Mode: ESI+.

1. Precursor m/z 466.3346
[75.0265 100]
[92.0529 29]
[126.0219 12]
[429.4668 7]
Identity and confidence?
Fragment formulas: 126.0219 C2H8NO3S+, 92.0529 C3H10NS+, 75.0265 C3H7S+. Best ion formula, uncertain: C27H48NO3S+. Likely class: Steroids and steroid derivatives. Retention 318 s.
Structure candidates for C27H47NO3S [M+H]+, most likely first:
  CSCCNC(=O)CCC(C)C1CCC2C3CCC4CC(O)CCC4(C)C3CC(O)C12C: 0.06
  CSCCNC(=O)CCC(C)C1CCC2C3C(O)CC4CC(O)CCC4(C)C3CCC12C: 0.04
  none of these: 0.90

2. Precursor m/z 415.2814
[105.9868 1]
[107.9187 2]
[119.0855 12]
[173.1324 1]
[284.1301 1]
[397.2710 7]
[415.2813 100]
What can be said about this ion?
Main product ions: 397.2710 C24H38NaO3+, 119.0855 C9H11+. Best ion formula, uncertain: C24H40NaO4+. Retention 319 s.

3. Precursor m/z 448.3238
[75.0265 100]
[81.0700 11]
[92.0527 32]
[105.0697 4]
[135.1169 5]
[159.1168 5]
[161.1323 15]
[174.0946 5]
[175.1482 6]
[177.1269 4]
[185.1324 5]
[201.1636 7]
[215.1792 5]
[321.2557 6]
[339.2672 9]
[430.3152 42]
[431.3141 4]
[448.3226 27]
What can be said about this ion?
Assigned ions: 339.2672 C24H35O+, 201.1636 C15H21+, 161.1323 C12H17+, 92.0527 C3H10NS+, 81.0700 C6H9+, 75.0265 C3H7S+. Best ion formula, uncertain: C27H46NO2S+. Retention 318 s.
Structure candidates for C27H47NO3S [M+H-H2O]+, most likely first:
  CSCCNC(=O)CCC(C)C1CCC2C3C(O)CC4CC(O)CCC4(C)C3CCC12C: 0.41
  CSCCNC(=O)CCC(C)C1CCC2C3CCC4CC(O)CCC4(C)C3CC(O)C12C: 0.05
  none of these: 0.54

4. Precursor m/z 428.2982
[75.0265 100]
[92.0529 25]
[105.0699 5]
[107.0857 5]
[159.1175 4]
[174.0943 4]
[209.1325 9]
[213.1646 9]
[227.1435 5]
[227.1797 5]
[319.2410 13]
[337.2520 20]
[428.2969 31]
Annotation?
Peaks explained: 337.2520 C24H33O+, 319.2410 C24H31+, 213.1646 C16H21+, 209.1325 C16H17+, 92.0529 C3H10NS+, 75.0265 C3H7S+. Best ion formula, uncertain: C27H42NOS+. Retention 309 s.
Structure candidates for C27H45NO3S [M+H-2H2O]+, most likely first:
  CSCCNC(=O)CCC(C)C1CCC2C3C=CC4CC(O)CCC4(C)C3CC(O)C12C (in silico): 0.19
  none of these: 0.81

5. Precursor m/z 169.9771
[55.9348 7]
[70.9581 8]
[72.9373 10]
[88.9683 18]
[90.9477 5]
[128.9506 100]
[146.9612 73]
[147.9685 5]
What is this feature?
Reads as inorganic or metal-containing ion. Retention 313 s.

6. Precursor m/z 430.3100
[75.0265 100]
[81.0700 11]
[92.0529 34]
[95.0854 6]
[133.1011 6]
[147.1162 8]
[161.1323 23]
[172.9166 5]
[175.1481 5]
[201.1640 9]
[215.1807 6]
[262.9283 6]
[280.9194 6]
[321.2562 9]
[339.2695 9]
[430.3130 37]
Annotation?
Fragments with one fitting formula: 161.1323 C12H17+, 147.1162 C11H15+, 81.0700 C6H9+. Retention 319 s.

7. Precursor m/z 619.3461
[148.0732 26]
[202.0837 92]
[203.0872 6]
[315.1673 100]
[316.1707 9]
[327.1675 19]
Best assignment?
Peaks explained: 327.1675 C17H24N2NaO3+, 315.1673 C16H24N2NaO3+, 202.0837 C10H13NNaO2+, 148.0732 C7H11NNaO+. [M+Na]+ of C33H48N4O6, probably Stercobilinogen, CCC1C(=O)NC(Cc2[nH]c(Cc3[nH]c(CC4NC(=O)C(C)C4CC)c(C)c3CCC(=O)O)c(CCC(=O)O)c2C)C1C. Retention 309 s.
Structure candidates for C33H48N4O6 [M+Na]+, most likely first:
  Stercobilinogen, CCC1C(=O)NC(Cc2[nH]c(Cc3[nH]c(CC4NC(=O)C(C)C4CC)c(C)c3CCC(=O)O)c(CCC(=O)O)c2C)C1C: 0.77
  none of these: 0.23

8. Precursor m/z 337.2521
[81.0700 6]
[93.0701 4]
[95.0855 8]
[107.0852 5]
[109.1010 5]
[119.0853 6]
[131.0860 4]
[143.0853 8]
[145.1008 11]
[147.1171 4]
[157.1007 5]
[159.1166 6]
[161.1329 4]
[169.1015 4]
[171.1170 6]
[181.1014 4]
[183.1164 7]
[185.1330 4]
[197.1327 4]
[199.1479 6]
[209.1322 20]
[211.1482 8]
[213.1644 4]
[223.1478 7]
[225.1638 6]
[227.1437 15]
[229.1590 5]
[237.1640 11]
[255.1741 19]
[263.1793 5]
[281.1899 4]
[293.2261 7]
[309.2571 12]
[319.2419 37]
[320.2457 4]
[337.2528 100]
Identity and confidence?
Best ion formula, uncertain: C24H33O+. This scan alone may not settle the call. Retention 325 s.

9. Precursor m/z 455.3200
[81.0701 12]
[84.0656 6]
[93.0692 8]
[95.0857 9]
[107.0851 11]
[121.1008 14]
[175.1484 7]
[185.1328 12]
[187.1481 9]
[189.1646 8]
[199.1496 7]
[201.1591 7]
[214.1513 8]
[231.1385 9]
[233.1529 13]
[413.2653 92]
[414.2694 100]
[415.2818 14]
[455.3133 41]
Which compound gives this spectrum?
Fragments with one fitting formula: 121.1008 C9H13+, 107.0851 C8H11+, 81.0701 C6H9+. Retention 315 s.

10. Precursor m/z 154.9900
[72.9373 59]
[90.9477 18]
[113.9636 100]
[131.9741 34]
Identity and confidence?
Reads as inorganic or metal-containing ion. Retention 322 s.

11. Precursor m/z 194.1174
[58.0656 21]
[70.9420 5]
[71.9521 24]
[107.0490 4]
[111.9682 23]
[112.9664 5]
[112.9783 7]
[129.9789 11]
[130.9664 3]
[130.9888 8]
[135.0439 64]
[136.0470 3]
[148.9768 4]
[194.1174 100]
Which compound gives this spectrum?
Fragment formulas: 135.0439 C8H7O2+, 107.0490 C7H7O+, 58.0656 C3H8N+. C11H16NO2+; most likely C11H16NO2 as [M]+. No structure assigned. Retention 311 s.
Structure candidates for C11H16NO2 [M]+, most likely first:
  (4-carboxyphenyl)methyl-trimethylazanium, C[N+](C)(C)Cc1ccc(C(=O)O)cc1: 0.48
  (3-carboxyphenyl)methyl-trimethylazanium, C[N+](C)(C)Cc1cccc(C(=O)O)c1: 0.03
  none of these: 0.49

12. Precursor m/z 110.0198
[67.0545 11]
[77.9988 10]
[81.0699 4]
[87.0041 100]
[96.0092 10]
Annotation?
Probably not a sample metabolite as such: magnesium adduct ion, MgC2H4N3O+. This scan alone may not settle the call. Retention 309 s.

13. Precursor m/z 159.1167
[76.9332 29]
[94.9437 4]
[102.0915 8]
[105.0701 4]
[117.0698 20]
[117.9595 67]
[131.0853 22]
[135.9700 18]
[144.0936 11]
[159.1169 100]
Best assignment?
The ion is C12H15+. This scan alone may not settle the call. Retention 316 s.

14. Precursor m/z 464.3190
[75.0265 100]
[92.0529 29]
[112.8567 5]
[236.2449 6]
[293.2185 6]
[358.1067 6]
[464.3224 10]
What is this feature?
Best ion formula, uncertain: C27H46NO3S+. This scan alone may not settle the call. Retention 327 s.

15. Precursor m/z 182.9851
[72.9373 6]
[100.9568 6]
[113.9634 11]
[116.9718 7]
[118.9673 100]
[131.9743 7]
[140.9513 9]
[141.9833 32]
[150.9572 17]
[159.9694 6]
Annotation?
Reads as inorganic or metal-containing ion. Retention 328 s.

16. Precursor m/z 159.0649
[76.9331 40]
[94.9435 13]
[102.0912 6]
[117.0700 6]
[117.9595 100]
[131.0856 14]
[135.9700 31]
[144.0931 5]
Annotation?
Reads as inorganic or metal-containing ion. Retention 324 s.

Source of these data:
Source: Rattus
Instrument: Q Exactive
Preparation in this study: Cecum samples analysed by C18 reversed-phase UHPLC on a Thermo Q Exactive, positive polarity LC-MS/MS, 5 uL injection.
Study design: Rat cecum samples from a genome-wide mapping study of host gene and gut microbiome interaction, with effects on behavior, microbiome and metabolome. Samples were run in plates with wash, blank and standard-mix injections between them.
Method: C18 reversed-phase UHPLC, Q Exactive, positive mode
Material: cecum
Study: SEED - Rat Cecum
